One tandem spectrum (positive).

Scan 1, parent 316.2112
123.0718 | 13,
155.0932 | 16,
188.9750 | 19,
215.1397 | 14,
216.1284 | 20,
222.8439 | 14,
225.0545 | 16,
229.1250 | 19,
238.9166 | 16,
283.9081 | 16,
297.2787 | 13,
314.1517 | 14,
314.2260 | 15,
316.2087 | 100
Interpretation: Tentative composition C16H30NO5+. A better scan would help confirm this. Some main peaks are unassigned, so the spectrum may be mixed. RT = 128 s

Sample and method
Organism: Homo sapiens
Instrument: maXis
Preparation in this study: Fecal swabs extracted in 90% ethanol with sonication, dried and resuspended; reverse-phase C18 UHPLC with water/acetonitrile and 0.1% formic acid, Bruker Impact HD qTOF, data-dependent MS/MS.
Material: feces (swab extract)
Extract: 90% ethanol
Project: AMG 500 09202016
Tags: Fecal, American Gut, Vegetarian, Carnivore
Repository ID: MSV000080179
